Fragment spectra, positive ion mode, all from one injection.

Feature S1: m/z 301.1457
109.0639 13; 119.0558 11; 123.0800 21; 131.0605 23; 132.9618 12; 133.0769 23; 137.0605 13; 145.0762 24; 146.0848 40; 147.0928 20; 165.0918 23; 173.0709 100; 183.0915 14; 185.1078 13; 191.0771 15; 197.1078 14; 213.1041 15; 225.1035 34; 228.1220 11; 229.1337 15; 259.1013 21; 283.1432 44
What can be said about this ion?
Neutral losses: C3H6 to 259.1013. Formula: undetermined. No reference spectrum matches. Eluted at 4.0 min.

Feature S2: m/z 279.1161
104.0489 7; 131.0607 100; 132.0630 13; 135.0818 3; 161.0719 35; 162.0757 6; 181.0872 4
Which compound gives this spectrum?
Candidate ion formulas, none certain: C10H19N2O7+, score 0.13. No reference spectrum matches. Eluted at 3.7 min.

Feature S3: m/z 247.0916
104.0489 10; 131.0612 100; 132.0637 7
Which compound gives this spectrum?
Candidate ion formulas, none certain: C9H15N2O6+, score 0.82. If right, neutral C9H14N2O6, [M+H]+. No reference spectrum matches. Eluted at 3.8 min.

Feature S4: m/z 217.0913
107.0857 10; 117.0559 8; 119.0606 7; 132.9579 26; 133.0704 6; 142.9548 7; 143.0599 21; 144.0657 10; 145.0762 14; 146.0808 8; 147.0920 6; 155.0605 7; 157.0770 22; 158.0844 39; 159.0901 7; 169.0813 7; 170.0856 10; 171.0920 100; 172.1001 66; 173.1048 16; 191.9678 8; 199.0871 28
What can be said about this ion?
Small ions: 146.0808 C6H12NO3+. Formula: undetermined. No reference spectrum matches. Eluted at 4.0 min.

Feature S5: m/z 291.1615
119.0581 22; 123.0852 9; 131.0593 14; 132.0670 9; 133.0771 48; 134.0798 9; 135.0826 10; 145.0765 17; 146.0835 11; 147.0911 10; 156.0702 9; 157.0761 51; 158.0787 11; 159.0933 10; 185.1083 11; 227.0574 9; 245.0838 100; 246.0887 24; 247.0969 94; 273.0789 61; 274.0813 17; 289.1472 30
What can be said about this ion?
Best ion formula, uncertain: C18H19N4+. A better scan would help confirm this. Eluted at 3.7 min.

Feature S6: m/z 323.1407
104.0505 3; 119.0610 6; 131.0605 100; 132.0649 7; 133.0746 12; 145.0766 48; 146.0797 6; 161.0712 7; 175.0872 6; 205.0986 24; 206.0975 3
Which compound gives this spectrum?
Candidate ion formulas, none certain: C16H23N2O3S+, score 0.31. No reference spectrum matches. Eluted at 3.9 min.

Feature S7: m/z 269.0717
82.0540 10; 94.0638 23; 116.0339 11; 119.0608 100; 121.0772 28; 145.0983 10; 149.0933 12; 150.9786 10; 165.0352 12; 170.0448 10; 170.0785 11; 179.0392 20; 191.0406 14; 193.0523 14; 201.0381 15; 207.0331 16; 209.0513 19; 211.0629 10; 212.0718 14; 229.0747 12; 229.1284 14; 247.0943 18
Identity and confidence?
Neutral losses: C2H4O2 to 209.0513. Small ions: 116.0339 C4H6NO3+. Formula: undetermined. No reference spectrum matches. Eluted at 3.8 min.

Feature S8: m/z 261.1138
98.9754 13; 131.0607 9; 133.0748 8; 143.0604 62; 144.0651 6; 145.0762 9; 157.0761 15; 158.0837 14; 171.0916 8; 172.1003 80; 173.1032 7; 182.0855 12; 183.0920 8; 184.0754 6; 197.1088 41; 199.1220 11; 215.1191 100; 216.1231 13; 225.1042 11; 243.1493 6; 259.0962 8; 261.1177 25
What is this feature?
Likely calcium adduct ion: CaC12H19N3O+. Estimated probability 0.56. Eluted at 3.9 min.

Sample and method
Acquired on: impact
Extract: aerosol headspace collection
Method: injection 10 uL
Material: sea spray aerosol
Study: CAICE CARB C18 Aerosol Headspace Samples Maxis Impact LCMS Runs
